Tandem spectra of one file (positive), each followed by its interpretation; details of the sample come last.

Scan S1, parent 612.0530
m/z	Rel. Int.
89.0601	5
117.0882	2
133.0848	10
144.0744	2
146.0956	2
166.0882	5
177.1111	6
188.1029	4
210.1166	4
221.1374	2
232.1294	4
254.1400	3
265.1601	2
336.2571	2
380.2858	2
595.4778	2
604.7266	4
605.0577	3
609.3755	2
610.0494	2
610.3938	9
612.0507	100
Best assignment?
Low-mass fragments fit 146.0956 C10H12N+, 89.0601 C4H9O2+. Possible markers: 89.0601 (polyethylene glycol unit). No confident formula. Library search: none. RT 466 s.

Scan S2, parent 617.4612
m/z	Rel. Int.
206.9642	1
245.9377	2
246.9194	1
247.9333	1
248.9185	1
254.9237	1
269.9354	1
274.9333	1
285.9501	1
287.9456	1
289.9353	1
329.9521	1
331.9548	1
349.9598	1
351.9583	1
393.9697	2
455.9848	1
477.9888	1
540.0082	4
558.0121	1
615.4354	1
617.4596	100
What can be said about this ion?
Tentative composition C32H66NaO9+. This ion alone may not settle the call. RT 461 s.

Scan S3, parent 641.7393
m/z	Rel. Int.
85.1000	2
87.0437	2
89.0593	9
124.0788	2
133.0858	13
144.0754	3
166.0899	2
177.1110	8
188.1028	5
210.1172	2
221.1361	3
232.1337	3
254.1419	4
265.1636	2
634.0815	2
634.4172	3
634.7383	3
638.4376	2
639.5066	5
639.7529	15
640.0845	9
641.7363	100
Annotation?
Low-mass fragments fit 133.0858 C6H13O3+, 89.0593 C4H9O2+, 87.0437 C4H7O2+. Possible markers: 133.0858 (polyethylene glycol unit), 89.0593 (polyethylene glycol unit). No confident formula. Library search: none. RT 463 s.

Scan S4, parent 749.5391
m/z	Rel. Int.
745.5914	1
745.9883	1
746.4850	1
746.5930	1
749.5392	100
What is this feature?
Tentative composition C38H78NaO12+. This ion alone may not settle the call. RT 458 s.

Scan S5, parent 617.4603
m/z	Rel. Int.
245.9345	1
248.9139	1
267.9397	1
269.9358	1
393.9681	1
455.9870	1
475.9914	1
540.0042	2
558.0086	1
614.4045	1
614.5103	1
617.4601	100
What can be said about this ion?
Tentative composition C32H66NaO9+. This ion alone may not settle the call. RT 461 s.

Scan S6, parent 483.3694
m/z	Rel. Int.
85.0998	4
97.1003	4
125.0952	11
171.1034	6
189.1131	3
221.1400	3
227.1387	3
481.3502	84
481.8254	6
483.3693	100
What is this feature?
Tentative composition C28H51O6+. A better scan would help confirm this. RT 457 s.

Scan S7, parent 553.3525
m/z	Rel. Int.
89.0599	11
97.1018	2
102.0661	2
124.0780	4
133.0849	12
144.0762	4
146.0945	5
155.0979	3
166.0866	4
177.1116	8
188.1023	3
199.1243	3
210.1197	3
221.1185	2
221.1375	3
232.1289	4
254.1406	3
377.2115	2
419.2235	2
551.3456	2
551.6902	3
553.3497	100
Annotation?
Tentative composition C32H50NaO6+. A better scan would help confirm this. RT 469 s.

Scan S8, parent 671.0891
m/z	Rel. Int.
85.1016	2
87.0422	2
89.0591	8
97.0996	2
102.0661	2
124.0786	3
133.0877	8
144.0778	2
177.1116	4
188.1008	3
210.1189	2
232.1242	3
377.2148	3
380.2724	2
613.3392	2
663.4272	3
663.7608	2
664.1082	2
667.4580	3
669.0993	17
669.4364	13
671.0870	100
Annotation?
Low-mass fragments fit 102.0661 C3H8N3O+, 89.0591 C4H9O2+, 85.1016 C6H13+. Possible markers: 89.0591 (polyethylene glycol unit). No confident formula. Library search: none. RT 462 s.

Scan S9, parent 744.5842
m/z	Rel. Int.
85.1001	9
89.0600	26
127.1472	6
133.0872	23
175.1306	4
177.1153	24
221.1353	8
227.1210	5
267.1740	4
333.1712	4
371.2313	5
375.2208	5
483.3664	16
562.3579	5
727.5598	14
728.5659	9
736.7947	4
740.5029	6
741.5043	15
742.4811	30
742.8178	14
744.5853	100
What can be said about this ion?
Tentative composition C38H82NO12+. RT 458 s.

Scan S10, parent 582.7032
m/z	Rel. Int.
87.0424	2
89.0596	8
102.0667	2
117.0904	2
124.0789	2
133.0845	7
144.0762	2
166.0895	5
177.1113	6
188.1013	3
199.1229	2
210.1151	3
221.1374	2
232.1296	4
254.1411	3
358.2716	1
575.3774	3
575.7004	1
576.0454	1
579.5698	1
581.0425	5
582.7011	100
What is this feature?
Low-mass fragments fit 144.0762 C5H10N3O2+, 89.0596 C4H9O2+. Possible markers: 89.0596 (polyethylene glycol unit). No confident formula. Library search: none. RT 468 s.

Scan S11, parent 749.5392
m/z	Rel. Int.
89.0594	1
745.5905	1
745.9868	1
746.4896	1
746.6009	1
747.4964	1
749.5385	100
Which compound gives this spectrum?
Tentative composition C38H78NaO12+. This ion alone may not settle the call. RT 457 s.

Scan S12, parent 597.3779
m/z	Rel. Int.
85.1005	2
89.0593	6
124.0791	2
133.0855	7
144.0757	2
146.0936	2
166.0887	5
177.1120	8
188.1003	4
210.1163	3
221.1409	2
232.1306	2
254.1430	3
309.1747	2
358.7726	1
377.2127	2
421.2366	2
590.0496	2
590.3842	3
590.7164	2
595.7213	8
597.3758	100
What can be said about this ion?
Low-mass fragments fit 133.0855 C6H13O3+, 89.0593 C4H9O2+, 85.1005 C6H13+. Possible markers: 133.0855 (polyethylene glycol unit), 89.0593 (polyethylene glycol unit). No confident formula. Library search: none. RT 467 s.

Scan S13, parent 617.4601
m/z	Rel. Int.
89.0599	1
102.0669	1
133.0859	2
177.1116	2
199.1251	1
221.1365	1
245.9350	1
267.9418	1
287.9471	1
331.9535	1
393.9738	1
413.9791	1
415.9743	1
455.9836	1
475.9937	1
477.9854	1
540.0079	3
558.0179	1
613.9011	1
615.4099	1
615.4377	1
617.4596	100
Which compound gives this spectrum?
Tentative composition C32H66NaO9+. This ion alone may not settle the call. RT 463 s.

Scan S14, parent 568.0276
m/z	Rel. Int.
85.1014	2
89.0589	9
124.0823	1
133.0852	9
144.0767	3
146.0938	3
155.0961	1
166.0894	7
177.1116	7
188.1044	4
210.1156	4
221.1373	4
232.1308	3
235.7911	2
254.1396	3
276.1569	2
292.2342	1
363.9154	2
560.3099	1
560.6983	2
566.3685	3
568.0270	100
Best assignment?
Low-mass fragments fit 89.0589 C4H9O2+, 85.1014 C6H13+. Possible markers: 89.0589 (polyethylene glycol unit). No confident formula. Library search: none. RT 469 s.

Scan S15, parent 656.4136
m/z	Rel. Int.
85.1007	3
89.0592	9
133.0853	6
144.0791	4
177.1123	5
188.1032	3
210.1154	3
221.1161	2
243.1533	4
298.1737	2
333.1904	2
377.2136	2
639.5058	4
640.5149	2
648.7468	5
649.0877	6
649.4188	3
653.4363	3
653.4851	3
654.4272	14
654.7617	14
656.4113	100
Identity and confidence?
Low-mass fragments fit 89.0592 C4H9O2+, 85.1007 C6H13+. Possible markers: 89.0592 (polyethylene glycol unit). No confident formula. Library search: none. RT 463 s.
